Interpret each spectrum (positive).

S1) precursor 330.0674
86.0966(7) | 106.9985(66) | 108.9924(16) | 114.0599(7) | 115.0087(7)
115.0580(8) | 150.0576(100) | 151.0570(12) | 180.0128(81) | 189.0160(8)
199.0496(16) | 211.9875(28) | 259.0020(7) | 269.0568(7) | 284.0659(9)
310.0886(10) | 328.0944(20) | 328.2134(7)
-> Small ions: 86.0966 C5H12N+. Formula: undetermined. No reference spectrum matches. RT 2.0 min.

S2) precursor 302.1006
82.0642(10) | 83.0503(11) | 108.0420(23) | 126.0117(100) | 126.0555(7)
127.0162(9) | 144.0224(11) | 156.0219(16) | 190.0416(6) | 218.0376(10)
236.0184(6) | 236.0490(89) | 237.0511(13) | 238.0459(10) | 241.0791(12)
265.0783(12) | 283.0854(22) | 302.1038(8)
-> Small ions: 126.0555 C6H8NO2+, 82.0642 C5H8N+. Formula: undetermined. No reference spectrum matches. RT 2.0 min.

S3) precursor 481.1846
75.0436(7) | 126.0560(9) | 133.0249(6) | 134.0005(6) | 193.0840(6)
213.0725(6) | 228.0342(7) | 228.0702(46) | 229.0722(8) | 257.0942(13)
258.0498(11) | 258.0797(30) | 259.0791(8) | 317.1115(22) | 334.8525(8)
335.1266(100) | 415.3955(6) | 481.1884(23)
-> Mass differences fit C6H10O4 to 335.1266. Small ions: 75.0436 C3H7O2+. Formula: undetermined. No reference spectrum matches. RT 2.1 min.

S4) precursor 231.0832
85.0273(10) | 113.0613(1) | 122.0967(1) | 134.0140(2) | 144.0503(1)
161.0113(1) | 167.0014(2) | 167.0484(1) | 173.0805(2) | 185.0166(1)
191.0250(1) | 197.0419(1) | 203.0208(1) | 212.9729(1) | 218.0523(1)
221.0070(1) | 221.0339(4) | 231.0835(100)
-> Likely formula C8H16O6 ([M+Na]+, ion C8H16NaO6+). This ion alone may not settle the call. (p = 0.75). RT 1.9 min.
Assigned peaks: m/z 231.0835 precursor | m/z 173.0805 C8H13O4+ (loss of H3NaO2) | m/z 85.0273 C4H5O2+

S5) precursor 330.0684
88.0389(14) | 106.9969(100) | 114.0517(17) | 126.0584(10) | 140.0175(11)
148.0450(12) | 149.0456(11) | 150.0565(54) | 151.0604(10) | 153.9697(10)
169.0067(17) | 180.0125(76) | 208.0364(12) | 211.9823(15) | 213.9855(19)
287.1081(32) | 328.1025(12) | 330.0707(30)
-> Small ions: 88.0389 C3H6NO2+. Formula: undetermined. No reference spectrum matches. RT 2.0 min.

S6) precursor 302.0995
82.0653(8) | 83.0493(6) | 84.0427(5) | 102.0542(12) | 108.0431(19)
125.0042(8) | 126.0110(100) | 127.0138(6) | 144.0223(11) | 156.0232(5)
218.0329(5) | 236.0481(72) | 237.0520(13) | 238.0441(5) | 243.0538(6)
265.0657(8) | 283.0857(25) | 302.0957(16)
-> Small ions: 102.0542 C4H8NO2+, 83.0493 C5H7O+, 82.0653 C5H8N+. Formula: undetermined. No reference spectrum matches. RT 2.0 min.

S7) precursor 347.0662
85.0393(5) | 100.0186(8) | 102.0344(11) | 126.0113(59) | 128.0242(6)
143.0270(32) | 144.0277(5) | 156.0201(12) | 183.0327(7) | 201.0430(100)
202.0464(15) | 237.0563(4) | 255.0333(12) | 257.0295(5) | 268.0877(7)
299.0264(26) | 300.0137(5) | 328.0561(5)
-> Likely formula C11H15N5O4S2 ([M+H]+, ion C11H16N5O4S2+). The selected precursor is its M+1 isotope peak. (p = 0.76). RT 1.8 min.

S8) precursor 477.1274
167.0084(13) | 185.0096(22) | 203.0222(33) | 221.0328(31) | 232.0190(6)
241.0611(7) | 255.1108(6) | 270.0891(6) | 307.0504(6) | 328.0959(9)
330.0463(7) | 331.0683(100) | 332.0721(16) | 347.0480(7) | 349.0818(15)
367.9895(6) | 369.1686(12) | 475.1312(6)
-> Likely metal adduct ion. (p = 0.73). RT 1.9 min.

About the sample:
Organism: Homo sapiens
Instrument: maXis impact HD
This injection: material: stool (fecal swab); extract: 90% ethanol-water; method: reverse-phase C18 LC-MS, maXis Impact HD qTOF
Title: American Gut Phase 1 - Metabolomics
Tags: human, stool, fecal, metabolome
Repository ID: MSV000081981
